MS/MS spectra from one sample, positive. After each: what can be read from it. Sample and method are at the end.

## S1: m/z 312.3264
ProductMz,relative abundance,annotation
88.0756,12.4,C4H10NO+
310.3080,1.9,
312.3257,100.0,precursor
Annotation: Ion formula probably C20H42NO+. Estimated probability 0.69. Retention time: 9.4 min.
Structure candidates for C20H41NO [M+H]+, most likely first: 14% 4-hexadecylmorpholine, CCCCCCCCCCCCCCCCN1CCOCC1 | 86% none of these

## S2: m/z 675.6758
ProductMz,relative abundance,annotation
83.0860,3.6,
97.1017,4.1,C7H13+
111.1160,5.2,C8H15+
128.1075,3.4,
142.1223,5.1,C8H16NO+
142.9389,4.4,
163.1475,4.2,C12H19+
170.1523,3.2,
184.0707,15.5,
212.2042,5.6,
226.2149,5.2,C14H28NO+
240.2289,3.2,
254.2454,5.3,
282.2824,3.4,
303.3053,10.4,C22H39+
304.3075,4.8,
321.3139,19.3,C22H41O+
322.3189,6.6,
337.1052,3.2,
338.3415,100.0,C22H44NO+
339.3443,22.0,
340.3459,3.2,
Annotation: Ion formula probably C44H87N2O2+. Estimated probability 0.85. Retention time: 9.8 min.

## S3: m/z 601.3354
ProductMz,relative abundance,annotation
155.0107,13.4,C3H8O5P+
173.0154,3.2,
261.0352,3.3,
267.2633,3.0,
335.0720,3.6,
341.3049,100.0,C21H41O3+
342.3091,22.1,
Annotation: Likely the lipid LPI 18:0 (C27H53O12P, [M+H]+). Estimated probability 0.78. Retention time: 7.4 min.

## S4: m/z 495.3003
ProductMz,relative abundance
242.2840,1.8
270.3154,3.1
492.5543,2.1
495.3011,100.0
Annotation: Ion formula probably C33H39N2O2+. This scan alone may not settle the call. Retention time: 9.8 min.

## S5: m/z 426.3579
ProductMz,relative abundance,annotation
85.0285,62.0,C4H5O2+
86.0320,3.6,
135.1169,3.6,C10H15+
144.1027,17.5,
163.1454,3.1,
167.1424,2.8,C11H19O+
247.2376,4.1,
265.2513,4.0,C18H33O+
353.2011,8.7,
367.2912,6.5,
368.2864,5.2,
426.3569,100.0,precursor
Annotation: Composition C25H48NO4+; not identified further. This scan alone may not settle the call. Estimated probability 0.95. Retention time: 7.6 min.

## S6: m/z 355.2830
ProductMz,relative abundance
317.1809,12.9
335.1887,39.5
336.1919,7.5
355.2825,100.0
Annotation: Ion formula probably C21H39O4+. This scan alone may not settle the call. Retention time: 8.2 min.

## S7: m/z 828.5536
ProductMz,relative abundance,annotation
86.0968,5.6,C5H12N+
146.9812,26.1,C2H5NaO4P+
184.0732,100.0,
185.0732,3.7,
513.2403,3.1,
623.5012,14.5,
624.5114,3.6,
645.4871,52.3,
646.4863,23.2,
647.4954,6.4,
769.4028,3.1,
769.4806,41.7,
770.4827,23.1,C43H72NaO8P+•
771.4880,4.7,
828.5516,58.7,precursor
Annotation: Ion formula probably C46H80NNaO8P+. Estimated probability 0.89. Retention time: 9.7 min.

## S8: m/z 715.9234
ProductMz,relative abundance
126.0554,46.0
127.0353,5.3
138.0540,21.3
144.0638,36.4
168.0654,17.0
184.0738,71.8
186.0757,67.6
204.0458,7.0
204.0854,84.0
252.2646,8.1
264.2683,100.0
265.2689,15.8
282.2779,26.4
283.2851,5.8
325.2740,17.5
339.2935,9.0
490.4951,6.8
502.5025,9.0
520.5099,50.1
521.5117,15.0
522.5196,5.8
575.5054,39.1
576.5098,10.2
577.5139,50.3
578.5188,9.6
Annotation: Fragments with one fitting formula: 168.0654 C8H10NO3+, 126.0554 C6H8NO2+. Retention time: 9.3 min.

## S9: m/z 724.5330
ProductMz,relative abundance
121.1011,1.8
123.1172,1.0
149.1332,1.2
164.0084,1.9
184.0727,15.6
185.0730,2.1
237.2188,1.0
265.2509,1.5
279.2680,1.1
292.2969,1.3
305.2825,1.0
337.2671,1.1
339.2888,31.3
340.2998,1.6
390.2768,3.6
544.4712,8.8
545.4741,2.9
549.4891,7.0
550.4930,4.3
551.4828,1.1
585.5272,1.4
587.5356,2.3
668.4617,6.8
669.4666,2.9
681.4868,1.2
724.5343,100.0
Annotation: Mass differences fit C6H12O6 to 544.4712. Fragments with one fitting formula: 121.1011 C9H13+. Retention time: 10.0 min.

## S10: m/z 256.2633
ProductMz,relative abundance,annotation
83.0857,5.1,C6H11+
84.0823,10.0,
98.0974,10.9,
196.2069,4.5,
238.2528,25.2,C16H32N+
256.2633,100.0,precursor
Annotation: C16H34NO+; most likely C16H33NO as [M+H]+. No structure assigned. Estimated probability 0.86. Retention time: 9.2 min.

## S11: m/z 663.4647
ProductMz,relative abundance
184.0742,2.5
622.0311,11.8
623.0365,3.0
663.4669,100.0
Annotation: Ion formula probably C33H68NaO11+. Another ion of the same compound would help confirm this. Retention time: 8.1 min.

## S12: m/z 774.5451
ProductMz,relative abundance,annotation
125.0008,3.0,
131.0833,4.1,
146.9819,20.0,
184.0729,100.0,
185.0779,8.7,
292.2987,5.2,C20H38N+
305.2789,3.3,
385.2740,81.0,C25H37O3+
386.2371,3.0,
386.2751,20.1,
390.2769,13.2,
391.2814,5.5,
464.3176,3.8,
575.5043,9.0,
597.4859,8.8,
630.5564,4.1,
633.5189,6.5,
635.5349,3.0,
712.5351,7.0,
719.4920,4.0,
721.4781,11.9,
728.4703,4.6,
771.5166,5.4,
771.6071,7.1,
772.5806,3.6,
Annotation: Ion formula probably C45H77NO7P+. This scan alone may not settle the call. Estimated probability 0.74. Retention time: 8.9 min.

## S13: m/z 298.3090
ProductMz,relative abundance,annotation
102.0905,5.1,C5H12NO+
116.1060,4.4,C6H14NO+
256.2639,38.2,C16H34NO+
257.2659,12.5,
258.2717,3.4,
298.3109,100.0,precursor
Annotation: C19H40NO+; most likely C19H39NO as [M+H]+. No structure assigned. Estimated probability 0.99. Retention time: 9.3 min.
Structure candidates for C19H39NO [M+H]+, most likely first: 15% Hexadecanoic acid propylamide, CCCCCCCCCCCCCCCC(=O)NCCC | 9% Palmitoylisopropylamide, CCCCCCCCCCCCCCCC(=O)NC(C)C | 76% none of these

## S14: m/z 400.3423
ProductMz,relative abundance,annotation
85.0287,100.0,C4H5O2+
95.0849,3.9,
139.0482,3.7,
144.1027,14.9,
239.2342,8.3,
257.2433,3.9,
283.2644,6.6,
341.2712,22.7,
342.2675,7.1,
400.3424,99.7,precursor
Annotation: Composition C23H46NO4+; not identified further. This scan alone may not settle the call. Estimated probability 0.98. Retention time: 7.4 min.

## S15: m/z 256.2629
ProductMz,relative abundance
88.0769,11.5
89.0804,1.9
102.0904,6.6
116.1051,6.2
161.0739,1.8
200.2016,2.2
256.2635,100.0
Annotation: Composition C16H34NO+; not identified further. This scan alone may not settle the call. Retention time: 8.3 min.

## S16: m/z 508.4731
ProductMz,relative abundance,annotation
208.2048,3.7,
224.2368,27.7,C15H30N+
225.2426,5.5,
236.2370,100.0,C16H30N+
237.2398,23.6,
250.2524,24.0,C17H32N+
251.2530,3.1,
252.2674,4.1,C17H34N+
254.2482,14.1,C16H32NO+
255.2471,4.3,
264.2675,18.9,C18H34N+
265.2729,6.4,
Annotation: Tentatively the lipid Cer 32:2;O2 (C32H61NO3, [M+H]+). Estimated probability 0.60. Retention time: 10.5 min.

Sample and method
Source given for the study: food metagenome
Mass spectrometer: maXis
Study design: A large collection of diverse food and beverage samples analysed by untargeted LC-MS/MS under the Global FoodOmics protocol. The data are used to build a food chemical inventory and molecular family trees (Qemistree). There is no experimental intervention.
Method: dilution 5x
Material: adult mouse; feet
Title: GFOP - subsets - Qemistree
